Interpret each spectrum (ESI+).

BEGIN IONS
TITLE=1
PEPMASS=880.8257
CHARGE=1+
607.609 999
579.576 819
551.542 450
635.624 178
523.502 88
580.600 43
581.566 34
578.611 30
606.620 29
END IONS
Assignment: Tentative composition C55H110NO6+. Eluted at 72.7 min.

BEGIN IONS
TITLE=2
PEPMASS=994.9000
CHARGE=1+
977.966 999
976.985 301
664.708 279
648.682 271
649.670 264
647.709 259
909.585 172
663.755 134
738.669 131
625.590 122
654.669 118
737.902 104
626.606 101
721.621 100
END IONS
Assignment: Tentative composition C65H118NO5+. The selected precursor is its M+2 isotope peak. Eluted at 72.8 min.

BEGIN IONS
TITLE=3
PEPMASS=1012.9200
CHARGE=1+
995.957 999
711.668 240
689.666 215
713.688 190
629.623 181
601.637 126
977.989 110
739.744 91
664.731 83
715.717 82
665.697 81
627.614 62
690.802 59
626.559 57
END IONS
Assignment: Tentative composition C65H122NO6+. Some main peaks are unassigned, so the spectrum may be mixed. Eluted at 72.8 min.

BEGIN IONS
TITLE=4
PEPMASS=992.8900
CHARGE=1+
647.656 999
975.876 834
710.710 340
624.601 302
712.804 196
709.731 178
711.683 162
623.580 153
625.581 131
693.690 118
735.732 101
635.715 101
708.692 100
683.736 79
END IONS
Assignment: Tentative composition C65H118NO5+. A better scan would help confirm this. Eluted at 72.9 min.
Peaks:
735.732 C52H95O+
711.683 C45H91O5+
693.690 C49H89O+

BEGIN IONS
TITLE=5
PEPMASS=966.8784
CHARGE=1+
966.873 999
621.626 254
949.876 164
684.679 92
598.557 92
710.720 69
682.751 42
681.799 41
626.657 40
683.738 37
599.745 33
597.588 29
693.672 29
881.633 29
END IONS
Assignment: Tentative composition C61H117NNaO5+. Another ion of the same compound would help confirm this. Eluted at 73.1 min.
Peaks:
966.873 precursor
949.876 C61H116NNaO4+•
693.672 C45H89O4+
626.657 C44H84N+

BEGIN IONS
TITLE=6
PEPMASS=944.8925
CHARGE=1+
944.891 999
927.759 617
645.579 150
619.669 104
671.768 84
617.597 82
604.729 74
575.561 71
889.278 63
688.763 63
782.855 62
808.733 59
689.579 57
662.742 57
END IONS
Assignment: Tentative composition C61H118NO5+. A better scan would help confirm this. Eluted at 73.1 min.

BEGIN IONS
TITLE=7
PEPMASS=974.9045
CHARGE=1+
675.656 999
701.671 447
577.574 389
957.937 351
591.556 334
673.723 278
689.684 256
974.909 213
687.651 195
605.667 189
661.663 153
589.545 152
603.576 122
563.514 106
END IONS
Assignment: Tentative composition C62H120NO6+. Eluted at 73.2 min.

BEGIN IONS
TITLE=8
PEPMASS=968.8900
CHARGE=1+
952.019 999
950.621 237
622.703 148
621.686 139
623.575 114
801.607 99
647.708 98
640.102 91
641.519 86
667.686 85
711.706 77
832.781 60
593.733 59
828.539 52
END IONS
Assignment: Tentative composition C63H118NO5+. A better scan would help confirm this. Some main peaks are unassigned, so the spectrum may be mixed. Eluted at 73.2 min.

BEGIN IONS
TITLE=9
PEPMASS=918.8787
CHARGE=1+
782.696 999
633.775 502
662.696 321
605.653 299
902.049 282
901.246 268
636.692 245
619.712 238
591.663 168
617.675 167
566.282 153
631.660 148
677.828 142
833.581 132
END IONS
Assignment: Tentative composition C59H116NO5+. A better scan would help confirm this. Eluted at 73.2 min.

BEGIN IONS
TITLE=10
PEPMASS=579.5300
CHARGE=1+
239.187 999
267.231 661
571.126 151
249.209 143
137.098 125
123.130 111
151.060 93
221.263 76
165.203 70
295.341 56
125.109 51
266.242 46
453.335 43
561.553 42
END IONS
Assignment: The ion is C37H71O4+. A better scan would help confirm this. Eluted at 73.3 min.

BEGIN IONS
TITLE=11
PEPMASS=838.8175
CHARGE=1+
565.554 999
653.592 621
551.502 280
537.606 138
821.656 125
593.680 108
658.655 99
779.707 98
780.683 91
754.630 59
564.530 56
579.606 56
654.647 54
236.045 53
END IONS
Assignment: Tentative composition C53H108NO5+. Eluted at 73.3 min.

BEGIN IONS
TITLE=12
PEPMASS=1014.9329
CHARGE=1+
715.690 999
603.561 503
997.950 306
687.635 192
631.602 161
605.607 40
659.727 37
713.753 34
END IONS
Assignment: Tentative composition C65H124NO6+. Eluted at 73.4 min.
Peaks:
715.690 C48H91O3+

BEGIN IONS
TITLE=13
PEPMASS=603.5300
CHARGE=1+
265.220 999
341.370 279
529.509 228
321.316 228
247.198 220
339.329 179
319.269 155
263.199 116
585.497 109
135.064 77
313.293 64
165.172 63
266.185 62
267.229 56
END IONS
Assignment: The ion is C39H71O4+. A better scan would help confirm this. Eluted at 73.5 min.

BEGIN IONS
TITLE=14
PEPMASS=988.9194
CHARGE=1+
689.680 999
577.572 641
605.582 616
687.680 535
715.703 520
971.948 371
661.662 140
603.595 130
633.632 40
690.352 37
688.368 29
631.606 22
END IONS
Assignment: Tentative composition C63H122NO6+. Eluted at 73.5 min.

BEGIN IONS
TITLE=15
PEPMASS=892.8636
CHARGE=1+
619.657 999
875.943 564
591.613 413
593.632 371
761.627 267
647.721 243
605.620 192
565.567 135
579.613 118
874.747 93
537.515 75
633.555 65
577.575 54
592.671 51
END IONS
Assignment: Tentative composition C57H114NO5+. Eluted at 73.6 min.

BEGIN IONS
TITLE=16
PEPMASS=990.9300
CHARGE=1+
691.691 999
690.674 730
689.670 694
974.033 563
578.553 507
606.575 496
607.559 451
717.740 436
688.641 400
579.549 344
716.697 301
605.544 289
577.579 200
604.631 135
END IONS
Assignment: Tentative composition C63H122NO6+. The selected precursor is its M+2 isotope peak. Eluted at 73.6 min.

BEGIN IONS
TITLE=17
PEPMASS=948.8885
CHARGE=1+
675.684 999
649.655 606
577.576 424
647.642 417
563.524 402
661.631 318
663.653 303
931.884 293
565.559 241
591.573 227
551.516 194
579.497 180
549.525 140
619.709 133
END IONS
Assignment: The ion is C60H118NO6+. Eluted at 73.6 min.

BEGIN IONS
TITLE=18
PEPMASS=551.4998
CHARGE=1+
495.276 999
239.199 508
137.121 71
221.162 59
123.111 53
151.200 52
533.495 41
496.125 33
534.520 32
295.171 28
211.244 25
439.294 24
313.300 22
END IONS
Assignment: The ion is C35H67O4+. A better scan would help confirm this. Eluted at 73.7 min.

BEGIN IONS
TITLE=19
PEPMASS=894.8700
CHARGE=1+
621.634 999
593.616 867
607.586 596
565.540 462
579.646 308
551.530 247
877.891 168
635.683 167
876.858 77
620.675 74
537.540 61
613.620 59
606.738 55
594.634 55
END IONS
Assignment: Tentative composition C57H114NO5+. The selected precursor is its M+2 isotope peak. Eluted at 73.7 min.

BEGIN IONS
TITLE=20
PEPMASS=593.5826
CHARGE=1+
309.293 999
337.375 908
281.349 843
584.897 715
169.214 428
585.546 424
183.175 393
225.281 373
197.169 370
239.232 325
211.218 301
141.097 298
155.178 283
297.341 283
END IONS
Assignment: Tentative composition C39H77O3+. A better scan would help confirm this. Some main peaks are unassigned, so the spectrum may be mixed. Eluted at 73.8 min.

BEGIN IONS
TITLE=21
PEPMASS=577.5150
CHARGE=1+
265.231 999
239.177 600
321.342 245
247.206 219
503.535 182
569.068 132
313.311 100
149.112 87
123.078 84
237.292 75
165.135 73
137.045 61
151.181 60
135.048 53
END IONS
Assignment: Tentative composition C37H69O4+. A better scan would help confirm this. Eluted at 73.9 min.

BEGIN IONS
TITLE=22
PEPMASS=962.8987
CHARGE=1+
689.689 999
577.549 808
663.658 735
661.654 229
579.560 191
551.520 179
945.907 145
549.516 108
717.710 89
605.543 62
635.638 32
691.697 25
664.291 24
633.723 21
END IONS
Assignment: Tentative composition C61H120NO6+. Eluted at 73.9 min.

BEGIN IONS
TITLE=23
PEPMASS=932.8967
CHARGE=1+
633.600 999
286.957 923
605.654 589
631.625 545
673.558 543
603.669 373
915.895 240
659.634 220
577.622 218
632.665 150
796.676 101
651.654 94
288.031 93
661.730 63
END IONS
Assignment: Ion C60H118NO5+, likely [M+H]+ of C60H117NO5; structure open. A better scan would help confirm this. Eluted at 73.9 min.
Structure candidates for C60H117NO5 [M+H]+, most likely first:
CCCCCCCCC=CCCCCCCCC(=O)OCCCCCCCCCCCCCCCCCCCCCCCCCCCC(=O)NC(CO)C(O)CCCCCCCCCCC (0.06)
CCCCCCCCC=CCCCCCCCC(=O)OCCCCCCCCCCCCCCCCCCCCCCC(=O)NC(CO)C(O)CCCCCCCCCCCCCCCC (0.04)
CCCCCCCCC=CCCCCCCCC(=O)OCCCCCCCCCCCCCCCCCCCCCCCCCC(=O)NC(CO)C(O)CCCCCCCCCCCCC (0.04)
CCCCCCCCC=CCCCCCCCC(=O)OCCCCCCCCCCCCC(=O)NC(CO)C(O)CCCCCCCCCCCCCCCCCCCCCCCCCC (0.04)
CCCCCCCCC=CCCCCCCCC(=O)OCCCCCCCCCCCCCC(=O)NC(CO)C(O)CCCCCCCCCCCCCCCCCCCCCCCCC (0.03)
something else (0.79)
Peaks:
632.665 C43H86NO+
605.654 C42H85O+

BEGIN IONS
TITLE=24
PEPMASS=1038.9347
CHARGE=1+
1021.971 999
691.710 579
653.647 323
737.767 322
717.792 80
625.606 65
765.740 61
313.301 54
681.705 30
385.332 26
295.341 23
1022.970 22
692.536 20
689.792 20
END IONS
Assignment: Tentative composition C67H124NO6+. Eluted at 74.0 min.

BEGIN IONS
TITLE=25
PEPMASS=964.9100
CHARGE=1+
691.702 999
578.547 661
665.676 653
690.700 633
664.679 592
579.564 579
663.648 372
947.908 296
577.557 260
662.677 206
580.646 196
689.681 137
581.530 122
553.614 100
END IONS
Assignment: Tentative composition C61H120NO6+. The selected precursor is its M+2 isotope peak. Eluted at 74.0 min.

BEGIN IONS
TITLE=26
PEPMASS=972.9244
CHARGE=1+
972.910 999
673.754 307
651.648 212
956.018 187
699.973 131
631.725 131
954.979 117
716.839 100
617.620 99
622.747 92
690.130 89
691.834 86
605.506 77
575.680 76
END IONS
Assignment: Tentative composition C63H122NO5+. Eluted at 74.1 min.

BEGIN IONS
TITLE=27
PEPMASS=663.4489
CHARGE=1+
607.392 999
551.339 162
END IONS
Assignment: The ion is C42H64O4P+. A better scan would help confirm this. Eluted at 74.1 min.

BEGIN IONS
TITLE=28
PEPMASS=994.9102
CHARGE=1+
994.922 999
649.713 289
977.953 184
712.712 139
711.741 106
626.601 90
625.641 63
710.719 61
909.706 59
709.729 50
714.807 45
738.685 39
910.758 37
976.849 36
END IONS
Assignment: Tentative composition C63H121NNaO5+. Another ion of the same compound would help confirm this. Eluted at 74.2 min.

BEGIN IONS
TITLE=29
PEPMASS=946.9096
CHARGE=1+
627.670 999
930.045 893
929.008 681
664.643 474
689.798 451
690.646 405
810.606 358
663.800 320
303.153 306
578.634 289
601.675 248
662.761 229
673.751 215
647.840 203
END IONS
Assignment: Tentative composition C61H120NO5+. Eluted at 74.2 min.

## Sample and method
Source: Homo sapiens
Acquired on: LTQ Orbitrap Velos
Preparation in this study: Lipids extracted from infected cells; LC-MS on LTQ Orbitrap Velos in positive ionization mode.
Time: 12 h post-infection
Method: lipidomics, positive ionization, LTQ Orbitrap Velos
Dose: MOI 5
Strain: 2B4
Material: cells
Treatment: icSARS-CoV infection
Dataset: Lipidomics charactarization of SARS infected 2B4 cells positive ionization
Keywords: proteomics
MassIVE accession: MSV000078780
